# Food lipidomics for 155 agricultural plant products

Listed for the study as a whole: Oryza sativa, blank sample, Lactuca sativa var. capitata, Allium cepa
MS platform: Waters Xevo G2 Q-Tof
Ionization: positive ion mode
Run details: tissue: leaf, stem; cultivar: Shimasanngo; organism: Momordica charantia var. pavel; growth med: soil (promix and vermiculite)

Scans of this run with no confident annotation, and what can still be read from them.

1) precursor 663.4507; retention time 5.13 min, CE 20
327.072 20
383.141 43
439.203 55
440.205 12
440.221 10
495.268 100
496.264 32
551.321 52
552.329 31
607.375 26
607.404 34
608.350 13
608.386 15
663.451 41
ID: [M+H]+ of C42H63O4P, probably Tris(2,4-di-tert-butylphenyl)phosphate, CC(C)(C)c1ccc(OP(=O)(Oc2ccc(C(C)(C)C)cc2C(C)(C)C)Oc2ccc(C(C)(C)C)cc2C(C)(C)C)c(C(C)(C)C)c1.

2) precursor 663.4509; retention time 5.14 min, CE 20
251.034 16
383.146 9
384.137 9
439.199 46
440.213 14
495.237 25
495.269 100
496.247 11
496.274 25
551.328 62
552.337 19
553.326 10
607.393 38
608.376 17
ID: [M+H]+ of C42H63O4P, probably Tris(2,4-di-tert-butylphenyl)phosphate, CC(C)(C)c1ccc(OP(=O)(Oc2ccc(C(C)(C)C)cc2C(C)(C)C)Oc2ccc(C(C)(C)C)cc2C(C)(C)C)c(C(C)(C)C)c1.

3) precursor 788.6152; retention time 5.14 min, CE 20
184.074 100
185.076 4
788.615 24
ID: Likely the lipid PC 36:1 (C44H86NO8P, [M+H]+).

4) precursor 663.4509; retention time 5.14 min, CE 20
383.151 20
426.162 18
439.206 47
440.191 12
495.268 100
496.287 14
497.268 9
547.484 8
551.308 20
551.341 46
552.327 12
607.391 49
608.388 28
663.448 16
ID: Losses from the precursor: C4H8 to 607.391. Ion formula C42H64O4P+; adduct and structure open.

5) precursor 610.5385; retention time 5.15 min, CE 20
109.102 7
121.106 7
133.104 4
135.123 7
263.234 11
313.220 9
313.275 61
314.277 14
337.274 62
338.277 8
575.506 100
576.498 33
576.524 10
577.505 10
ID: Losses from the precursor: H2O + NH3 to 575.506. Ion formula C37H72NO5+; adduct and structure open. This scan alone may not settle the call.

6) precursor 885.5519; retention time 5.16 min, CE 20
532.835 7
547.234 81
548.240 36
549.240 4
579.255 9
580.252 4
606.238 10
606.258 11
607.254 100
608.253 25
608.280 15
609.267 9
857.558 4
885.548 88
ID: Ion C55H73N4O6+, likely [M+H]+ of C55H72N4O6; structure open. Class: Tetrapyrroles and derivatives. This scan alone may not settle the call.
Possible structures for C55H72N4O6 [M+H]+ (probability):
C=CC1=C(C)C2=NC1=CC1=NC(=C(CC)C1=CO)C=c1[nH]c3c(c1C)C(=O)C(C(=O)OC)C=3C1=NC(=C2)C(C)C1CCC(=O)OCC=C(C)CCCC(C)CCCC(C)CCCC(C)C (30%)
C=CC1=C(C)C2=NC1=CC1=NC(=CC3=NC4=C(C5=NC(=C2)C(C)C5CCC(=O)OCC=C(C)CCCC(C)CCCC(C)CCCC(C)C)C(O)(C(=O)OC)C(=O)C4=C3C)C(CC)=C1C (6%)
C=CC1=C2C=C3N=C(C=c4[nH]c5c(c4C)C(=O)C(C(=O)OC)C=5C4=NC(=CC(=N2)C1=CO)C(C)C4CCC(=O)OCC=C(C)CCCC(C)CCCC(C)CCCC(C)C)C(CC)=C3C (3%)
not listed (61%)

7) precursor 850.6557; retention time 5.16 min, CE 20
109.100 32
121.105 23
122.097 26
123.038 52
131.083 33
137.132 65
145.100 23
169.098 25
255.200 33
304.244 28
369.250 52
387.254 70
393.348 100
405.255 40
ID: Small ions: 122.097 C8H12N+. No formula scored well. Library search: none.

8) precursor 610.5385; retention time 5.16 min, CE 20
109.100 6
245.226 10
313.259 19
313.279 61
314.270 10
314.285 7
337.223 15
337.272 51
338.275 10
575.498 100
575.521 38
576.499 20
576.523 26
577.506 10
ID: Ion formula C37H72NO5+; adduct and structure open. This scan alone may not settle the call.
